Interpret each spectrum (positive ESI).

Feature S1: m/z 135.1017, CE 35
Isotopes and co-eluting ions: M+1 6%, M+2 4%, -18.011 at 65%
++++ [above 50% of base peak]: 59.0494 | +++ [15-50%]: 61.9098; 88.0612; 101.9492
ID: Likely formula C6H14O3 ([M+H]+, ion C6H15O3+). Some main peaks are unassigned, so the spectrum may be mixed. tR 6.6 min.

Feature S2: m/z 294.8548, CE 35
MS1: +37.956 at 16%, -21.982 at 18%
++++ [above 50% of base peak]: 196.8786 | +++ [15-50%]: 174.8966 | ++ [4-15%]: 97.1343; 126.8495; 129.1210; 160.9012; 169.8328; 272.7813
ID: Reads as inorganic or metal-containing ion. tR 6.5 min.

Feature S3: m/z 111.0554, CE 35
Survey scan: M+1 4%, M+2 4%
++++ [above 50% of base peak]: 82.0530; 83.0609 [C4H7N2+ (loss of CO)]; 111.0558 [C5H7N2O+ (precursor)] | ++ [4-15%]: 75.0270; 78.1040; 81.0450 [C4H5N2+ (loss of CH2O)]
ID: Likely Imidazole-4-acetaldehyde, O=CCc1c[nH]cn1 (C5H6N2O, [M+H]+). Likely class: Azoles. tR 6.6 min.
Candidates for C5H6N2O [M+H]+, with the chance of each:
  Imidazole-4-acetaldehyde, O=CCc1c[nH]cn1, p=0.82
  not listed, p=0.18

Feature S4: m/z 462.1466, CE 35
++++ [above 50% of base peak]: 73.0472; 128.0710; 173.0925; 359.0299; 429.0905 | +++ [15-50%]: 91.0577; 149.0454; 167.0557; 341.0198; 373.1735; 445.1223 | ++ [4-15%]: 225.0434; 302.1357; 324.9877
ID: Reads as siloxane background ion. The spectrum may be mixed. tR 6.5 min.

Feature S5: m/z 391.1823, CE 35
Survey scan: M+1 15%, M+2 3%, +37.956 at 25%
++++ [above 50% of base peak]: 128.0712 [C6H10NO2+]; 149.0237 [C8H5O3+]; 191.1030 [C7H15N2O4+]; 391.1847 [C15H27N4O8+ (precursor)] | +++ [15-50%]: 82.0655 [C5H8N+]; 102.0033; 115.0694; 173.0924 [C7H13N2O3+]; 196.8785; 320.1455; 384.8066
ID: [M+H]+ of C15H26N4O8; a weak lead is alanyl-gamma-glutamyl-meso-diaminopimelic acid, CC(N)C(=O)NC(CCC(=O)NC(CCCC(N)C(=O)O)C(=O)O)C(=O)O or something close to it. Likely class: Carboxylic acids and derivatives. tR 6.5 min.
Candidates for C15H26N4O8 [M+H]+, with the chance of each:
  alanyl-gamma-glutamyl-meso-diaminopimelic acid, CC(N)C(=O)NC(CCC(=O)NC(CCCC(N)C(=O)O)C(=O)O)C(=O)O, p=0.59
  not listed, p=0.41

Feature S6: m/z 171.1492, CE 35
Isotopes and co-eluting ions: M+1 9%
++++ [above 50% of base peak]: 72.0448 [C3H6NO+ (loss of C6H13N)]; 89.0712 [C3H9N2O+ (loss of C6H10)]; 171.1496 [C9H19N2O+ (precursor)] | +++ [15-50%]: 55.0545 [C4H7+]; 83.0858 [C6H11+ (loss of C3H8N2O)]; 94.9297 | ++ [4-15%]: 64.0479; 66.9623; 73.0736; 128.0602
ID: Likely formula C9H18N2O ([M+H]+, ion C9H19N2O+). tR 6.6 min.
Candidates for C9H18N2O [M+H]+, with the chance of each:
  3-Cyclohexyl-1,1-dimethylurea, CN(C)C(=O)NC1CCCCC1, p=0.13
  not listed, p=0.87

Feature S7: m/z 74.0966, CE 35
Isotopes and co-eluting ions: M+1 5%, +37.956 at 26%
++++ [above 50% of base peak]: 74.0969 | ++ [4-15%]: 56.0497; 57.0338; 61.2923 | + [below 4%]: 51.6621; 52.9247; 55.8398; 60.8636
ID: Ion formula probably C4H12N+. tR 6.6 min.

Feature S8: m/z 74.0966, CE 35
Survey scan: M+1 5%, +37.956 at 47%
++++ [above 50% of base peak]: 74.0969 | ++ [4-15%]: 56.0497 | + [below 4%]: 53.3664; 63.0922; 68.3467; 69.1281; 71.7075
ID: Composition C4H12N+; not identified further. A better scan would help confirm this. tR 6.5 min.

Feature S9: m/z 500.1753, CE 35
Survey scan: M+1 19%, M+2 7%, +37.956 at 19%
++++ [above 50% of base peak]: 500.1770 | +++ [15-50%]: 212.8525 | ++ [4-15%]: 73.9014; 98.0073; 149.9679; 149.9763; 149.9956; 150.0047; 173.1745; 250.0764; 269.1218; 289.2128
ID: Composition C18H31KN5O9+; not identified further. This ion alone may not settle the call. tR 6.5 min.

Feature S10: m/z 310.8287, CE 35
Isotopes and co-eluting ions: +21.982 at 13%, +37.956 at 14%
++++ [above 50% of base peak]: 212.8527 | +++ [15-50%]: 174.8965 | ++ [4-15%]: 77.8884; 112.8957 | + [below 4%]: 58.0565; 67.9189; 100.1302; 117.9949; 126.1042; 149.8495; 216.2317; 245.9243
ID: Reads as inorganic or metal-containing ion. A better scan would help confirm this. tR 6.5 min.

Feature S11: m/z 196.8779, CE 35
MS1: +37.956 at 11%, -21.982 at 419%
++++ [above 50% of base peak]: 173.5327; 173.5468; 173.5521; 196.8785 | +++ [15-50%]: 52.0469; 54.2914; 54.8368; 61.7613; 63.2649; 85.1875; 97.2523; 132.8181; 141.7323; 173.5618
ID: Reads as inorganic or metal-containing ion. A better scan would help confirm this. tR 6.5 min.

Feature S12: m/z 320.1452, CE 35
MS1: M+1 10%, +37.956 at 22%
++++ [above 50% of base peak]: 128.0712 [C6H10NO2+]; 191.1032 [C7H15N2O4+] | +++ [15-50%]: 59.0495 [C3H7O+]; 76.9082; 112.8960; 261.8369 | ++ [4-15%]: 84.0248; 171.0717; 206.1482
ID: Tentatively gamma-glutamyl-meso-diaminopimelic acid, NC(CCCC(NC(=O)CCC(N)C(=O)O)C(=O)O)C(=O)O (C12H21N3O7, [M+H]+). Likely class: Carboxylic acids and derivatives. A better scan would help confirm this. tR 6.6 min.
Candidates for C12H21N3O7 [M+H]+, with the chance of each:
  gamma-glutamyl-meso-diaminopimelic acid, NC(CCCC(NC(=O)CCC(N)C(=O)O)C(=O)O)C(=O)O, p=0.51
  not listed, p=0.49

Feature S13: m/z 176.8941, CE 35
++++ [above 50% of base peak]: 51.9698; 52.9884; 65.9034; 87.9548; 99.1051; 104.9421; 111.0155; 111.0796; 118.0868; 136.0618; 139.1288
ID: Ion formula probably C3Cl2NaOS+. A better scan would help confirm this. Some main peaks are unassigned, so the spectrum may be mixed. The spectrum may be mixed. tR 6.6 min.

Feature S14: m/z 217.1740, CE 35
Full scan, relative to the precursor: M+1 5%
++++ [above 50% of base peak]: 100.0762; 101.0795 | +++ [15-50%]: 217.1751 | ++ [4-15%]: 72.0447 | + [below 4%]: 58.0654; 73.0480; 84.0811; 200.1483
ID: Tentatively N-[3-(3-acetamidopropylamino)propyl]acetamide, CC(=O)NCCCNCCCNC(C)=O (C10H21N3O2, [M+H]+). The selected precursor is its M+1 isotope peak. tR 6.6 min.

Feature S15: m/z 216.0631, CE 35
++++ [above 50% of base peak]: 100.0762 [C5H10NO+] | +++ [15-50%]: 84.0812 [C5H10N+] | ++ [4-15%]: 58.0653 [C3H8N+]; 72.0447 [C3H6NO+]; 85.0844; 129.1392 | + [below 4%]: 66.9144; 98.0966; 146.0968; 160.0470
ID: Likely formula C5H14NO6P ([M+H]+, ion C5H15NO6P+). The spectrum may be mixed. tR 6.5 min.
Candidates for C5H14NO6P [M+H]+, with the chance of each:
  CC(NCCOP(=O)(O)O)C(O)O, p=0.38
  glycerol-3-phosphoethanolamine, NCCOP(=O)(O)OCC(O)CO, p=0.19
  glycerylphosphorylethanolamine, O=P(O)(O)N(CCO)CC(O)CO, p=0.03
  not listed, p=0.40

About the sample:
Organism or sample type: Vibrio cholerae
Instrument: Thermo Fusion Orbitrap
Sample metadata: material: bacterial cells; strain: N16961 background; method: hilic pos; genotype: wild type; sample source: Bacterial origin
Dataset: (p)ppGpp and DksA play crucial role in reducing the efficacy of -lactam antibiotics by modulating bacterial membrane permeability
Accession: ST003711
